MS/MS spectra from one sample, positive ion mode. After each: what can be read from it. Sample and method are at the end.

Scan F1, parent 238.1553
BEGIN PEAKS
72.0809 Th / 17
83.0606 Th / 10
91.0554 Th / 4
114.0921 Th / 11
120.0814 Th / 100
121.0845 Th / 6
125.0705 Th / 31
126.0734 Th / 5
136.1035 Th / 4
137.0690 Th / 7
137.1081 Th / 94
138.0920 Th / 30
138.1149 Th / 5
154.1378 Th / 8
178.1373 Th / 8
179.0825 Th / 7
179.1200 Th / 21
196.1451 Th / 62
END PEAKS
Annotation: Best ion formula, uncertain: C12H20N3O2+. Estimated probability 0.70. It comes off at 70 s.
Peak formulas, by exact mass: 72.0809 C4H10N+; 83.0606 C4H7N2+; 91.0554 C7H7+; 114.0921 C6H12NO+; 120.0814 C8H10N+; 137.1081 C8H13N2+; 138.0920 C8H12NO+; 179.0825 C9H11N2O2+; 196.1451 C10H18N3O+

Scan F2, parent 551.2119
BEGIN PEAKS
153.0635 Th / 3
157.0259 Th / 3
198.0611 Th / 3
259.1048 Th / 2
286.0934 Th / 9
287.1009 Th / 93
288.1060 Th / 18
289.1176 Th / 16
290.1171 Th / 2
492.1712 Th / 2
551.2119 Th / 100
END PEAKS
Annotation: Ion formula C27H35O12+; adduct and structure open. A better scan would help confirm this. It comes off at 217 s.

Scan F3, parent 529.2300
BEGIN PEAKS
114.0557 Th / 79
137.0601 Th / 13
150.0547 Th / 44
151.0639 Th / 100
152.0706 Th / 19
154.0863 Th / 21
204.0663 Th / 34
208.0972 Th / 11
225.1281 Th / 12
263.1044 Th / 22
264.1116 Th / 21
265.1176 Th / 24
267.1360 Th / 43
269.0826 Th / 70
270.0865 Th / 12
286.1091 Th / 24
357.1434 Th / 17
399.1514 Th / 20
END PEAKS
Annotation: Best ion formula, uncertain: C26H33N4O8+. Another ion of the same compound would help confirm this. Estimated probability 0.66. It comes off at 218 s.
Peak formulas, by exact mass: 114.0557 C5H8NO2+; 137.0601 C8H9O2+; 150.0547 C6H6N4O+•; 151.0639 C8H9NO2+•; 152.0706 C8H10NO2+; 154.0863 C8H12NO2+; 204.0663 C11H10NO3+; 208.0972 C11H14NO3+; 225.1281 C16H17O+; 263.1044 C13H15N2O4+; 264.1116 C13H16N2O4+•; 267.1360 C13H19N2O4+; 286.1091 C16H16NO4+; 357.1434 C14H21N4O7+; 399.1514 C16H23N4O8+

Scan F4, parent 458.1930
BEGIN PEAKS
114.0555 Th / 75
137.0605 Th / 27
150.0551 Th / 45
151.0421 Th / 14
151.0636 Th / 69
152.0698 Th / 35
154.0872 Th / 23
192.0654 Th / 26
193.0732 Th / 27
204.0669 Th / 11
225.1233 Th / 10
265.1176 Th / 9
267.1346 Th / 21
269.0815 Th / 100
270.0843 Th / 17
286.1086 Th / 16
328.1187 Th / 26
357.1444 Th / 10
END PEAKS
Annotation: Fragments with one fitting formula: 154.0872 C8H12NO2+, 114.0555 C5H8NO2+. No confident formula. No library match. It comes off at 221 s.

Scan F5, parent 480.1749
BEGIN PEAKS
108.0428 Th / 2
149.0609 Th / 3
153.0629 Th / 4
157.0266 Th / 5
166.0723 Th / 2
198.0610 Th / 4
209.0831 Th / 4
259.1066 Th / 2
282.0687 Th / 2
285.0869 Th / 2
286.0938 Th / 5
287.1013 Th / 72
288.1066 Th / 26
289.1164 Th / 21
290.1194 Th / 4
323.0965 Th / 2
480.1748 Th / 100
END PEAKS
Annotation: Ranked ion formulas (unconfirmed): C23H27N3NaO7+, score 0.08. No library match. It comes off at 221 s.

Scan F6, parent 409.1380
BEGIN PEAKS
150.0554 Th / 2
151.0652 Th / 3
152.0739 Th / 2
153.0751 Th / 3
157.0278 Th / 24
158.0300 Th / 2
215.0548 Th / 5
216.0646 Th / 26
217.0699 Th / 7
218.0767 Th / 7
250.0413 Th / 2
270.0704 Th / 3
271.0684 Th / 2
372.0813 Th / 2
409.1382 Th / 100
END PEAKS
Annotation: Best ion formula, uncertain: C20H22N2NaO6+. Another ion of the same compound would help confirm this. Estimated probability 0.85. It comes off at 230 s.
Peak formulas, by exact mass: 150.0554 C8H8NO2+; 157.0278 C8H6NaO2+; 215.0548 C7H12NaO6+; 216.0646 C10H11NNaO3+; 270.0704 C19H10O2+•; 409.1382 C20H22N2NaO6+ precursor

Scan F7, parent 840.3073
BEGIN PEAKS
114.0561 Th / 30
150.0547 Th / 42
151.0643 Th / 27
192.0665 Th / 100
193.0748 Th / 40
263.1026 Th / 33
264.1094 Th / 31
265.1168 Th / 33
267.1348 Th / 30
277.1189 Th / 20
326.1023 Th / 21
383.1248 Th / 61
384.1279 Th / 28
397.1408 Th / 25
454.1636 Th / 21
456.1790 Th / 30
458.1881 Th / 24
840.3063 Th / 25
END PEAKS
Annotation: Fragments with one fitting formula: 114.0561 C5H8NO2+. No confident formula. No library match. It comes off at 277 s.

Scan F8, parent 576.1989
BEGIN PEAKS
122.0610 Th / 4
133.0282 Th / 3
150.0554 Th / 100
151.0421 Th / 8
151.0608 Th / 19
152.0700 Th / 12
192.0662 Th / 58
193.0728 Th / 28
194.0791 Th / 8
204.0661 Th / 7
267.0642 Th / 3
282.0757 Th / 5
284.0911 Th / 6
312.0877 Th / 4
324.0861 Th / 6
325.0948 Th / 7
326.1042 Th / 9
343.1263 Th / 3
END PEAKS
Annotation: Tentatively CC(=O)NC=Cc1ccc2c(c1)OC(c1ccc3c(c1)OC(c1ccc(O)c(O)c1)C(NC(C)=O)O3)C(NC(C)=O)O2 or a related isomer (C30H29N3O9, [M+H]+). Likely class: Benzodioxanes. Estimated probability 0.52. It comes off at 278 s.
Possible structures for C30H29N3O9 [M+H]+ (probability): CC(=O)NC=Cc1ccc2c(c1)OC(c1ccc3c(c1)OC(c1ccc(O)c(O)c1)C(NC(C)=O)O3)C(NC(C)=O)O2: 37%; CC(=O)NC=Cc1ccc2c(c1)OC(NC(C)=O)C(c1ccc3c(c1)OC(NC(C)=O)C(c1ccc(O)c(O)c1)O3)O2 (in silico): 3%; something else: 60%
Peak formulas, by exact mass: 122.0610 C7H8NO+; 150.0554 C8H8NO2+; 192.0662 C10H10NO3+; 193.0728 C7H13O6+; 204.0661 C11H10NO3+; 312.0877 C17H14NO5+; 325.0948 C15H17O8+; 326.1042 C18H16NO5+

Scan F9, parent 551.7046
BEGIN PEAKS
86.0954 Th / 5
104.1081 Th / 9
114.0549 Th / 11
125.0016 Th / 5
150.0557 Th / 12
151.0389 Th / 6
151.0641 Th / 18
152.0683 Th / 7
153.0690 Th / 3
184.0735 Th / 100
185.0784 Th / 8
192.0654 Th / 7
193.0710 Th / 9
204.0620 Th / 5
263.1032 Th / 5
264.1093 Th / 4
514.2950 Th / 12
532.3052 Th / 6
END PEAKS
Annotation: Fragments with one fitting formula: 114.0549 C5H8NO2+, 104.1081 C5H14NO+. No confident formula. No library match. It comes off at 283 s.

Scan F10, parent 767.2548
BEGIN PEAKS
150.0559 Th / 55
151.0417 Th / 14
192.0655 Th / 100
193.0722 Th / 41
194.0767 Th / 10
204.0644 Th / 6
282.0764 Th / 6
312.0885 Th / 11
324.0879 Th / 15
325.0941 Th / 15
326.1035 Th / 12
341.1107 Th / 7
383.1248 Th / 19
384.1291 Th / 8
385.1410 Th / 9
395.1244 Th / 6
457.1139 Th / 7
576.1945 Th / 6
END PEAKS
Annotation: Best ion formula, uncertain: C38H40N4NaO12+. Another ion of the same compound would help confirm this. Estimated probability 0.64. It comes off at 299 s.
Peak formulas, by exact mass: 150.0559 C8H8NO2+; 204.0644 C9H11NNaO3+; 312.0885 C17H14NO5+

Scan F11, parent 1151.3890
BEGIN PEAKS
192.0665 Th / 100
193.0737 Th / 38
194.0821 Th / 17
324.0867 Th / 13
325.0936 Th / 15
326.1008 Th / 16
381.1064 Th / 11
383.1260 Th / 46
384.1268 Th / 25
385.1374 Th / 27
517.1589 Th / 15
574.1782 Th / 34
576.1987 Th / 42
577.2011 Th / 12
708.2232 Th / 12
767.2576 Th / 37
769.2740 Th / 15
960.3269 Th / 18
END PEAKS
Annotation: Tentatively CC(=O)NC=Cc1ccc2c(c1)OC(c1ccc3c(c1)OC(c1ccc(O)c(O)c1)C(NC(C)=O)O3)C(NC(C)=O)O2 or a related isomer (C30H29N3O9, [2M+H]+). Another ion of the same compound would help confirm this. Estimated probability 0.51. It comes off at 316 s.
Peak formulas, by exact mass: 192.0665 C10H10NO3+; 193.0737 C8H9N4O2+; 194.0821 C10H12NO3+; 326.1008 C13H16N3O7+

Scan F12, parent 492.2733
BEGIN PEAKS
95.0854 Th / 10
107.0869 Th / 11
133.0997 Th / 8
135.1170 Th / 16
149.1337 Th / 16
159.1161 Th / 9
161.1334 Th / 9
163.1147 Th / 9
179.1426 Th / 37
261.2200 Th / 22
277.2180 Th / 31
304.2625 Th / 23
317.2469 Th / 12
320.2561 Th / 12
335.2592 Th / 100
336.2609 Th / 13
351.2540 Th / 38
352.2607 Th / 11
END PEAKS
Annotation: Precursor loses C2H8NO4P to 351.2540. Fragments with one fitting formula: 161.1334 C12H17+, 149.1337 C11H17+, 135.1170 C10H15+, 107.0869 C8H11+, 95.0854 C7H11+. No confident formula. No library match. It comes off at 349 s.

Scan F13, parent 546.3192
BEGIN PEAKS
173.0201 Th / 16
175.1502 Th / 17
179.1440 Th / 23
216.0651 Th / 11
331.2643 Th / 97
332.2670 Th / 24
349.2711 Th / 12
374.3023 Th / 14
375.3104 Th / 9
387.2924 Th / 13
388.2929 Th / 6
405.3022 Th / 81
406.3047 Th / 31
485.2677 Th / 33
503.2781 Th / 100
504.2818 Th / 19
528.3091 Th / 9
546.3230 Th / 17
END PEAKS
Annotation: C27H49NO8P+; most likely C27H48NO8P as [M+H]+. No structure assigned. Likely class: Glycerophospholipids. Estimated probability 0.88. It comes off at 374 s.
Possible structures for C27H48NO8P [M+H]+ (probability): CCCCCc1oc(C=CCCCCCCCCC(=O)OCC(O)COP(=O)(O)OCCN)c(C)c1C (in silico): 9%; CCCCCc1oc(C=CCCCCCCCCC(=O)OC(CO)COP(=O)(O)OCCN)c(C)c1C (in silico): 3%; something else: 88%
Peak formulas, by exact mass: 179.1440 C12H19O+; 216.0651 C5H15NO6P+; 331.2643 C22H35O2+; 375.3104 C21H43O5+; 387.2924 C25H39O3+; 405.3022 C25H41O4+; 485.2677 C25H42O7P+; 503.2781 C25H44O8P+; 528.3091 C27H47NO7P+; 546.3230 C27H49NO8P+ precursor

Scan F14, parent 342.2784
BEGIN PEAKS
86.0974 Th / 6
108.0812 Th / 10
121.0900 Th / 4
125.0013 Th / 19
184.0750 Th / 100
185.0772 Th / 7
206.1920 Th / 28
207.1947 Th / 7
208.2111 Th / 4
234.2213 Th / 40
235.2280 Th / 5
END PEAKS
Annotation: Fragments with one fitting formula: 108.0812 C7H10N+, 86.0974 C5H12N+. No confident formula. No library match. It comes off at 532 s.

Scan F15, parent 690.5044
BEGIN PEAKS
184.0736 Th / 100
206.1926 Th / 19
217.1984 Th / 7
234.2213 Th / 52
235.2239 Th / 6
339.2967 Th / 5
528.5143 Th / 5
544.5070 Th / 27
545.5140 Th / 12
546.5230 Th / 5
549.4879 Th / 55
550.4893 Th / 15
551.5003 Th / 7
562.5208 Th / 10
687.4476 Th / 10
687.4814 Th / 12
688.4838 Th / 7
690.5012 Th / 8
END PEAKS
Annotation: Best ion formula, uncertain: C37H73NO8P+. Estimated probability 0.80. It comes off at 567 s.
Peak formulas, by exact mass: 184.0736 C5H15NO4P+; 206.1926 C14H24N+; 545.5140 C33H69O5+; 549.4879 C35H65O4+; 562.5208 C36H68NO3+

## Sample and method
Source given for the study: food metagenome
MS platform: maXis
Method: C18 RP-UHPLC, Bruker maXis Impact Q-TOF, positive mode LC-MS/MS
Extract: ethanol
Material: food and beverage
Study: Global Foodomics dataset 3500
Repository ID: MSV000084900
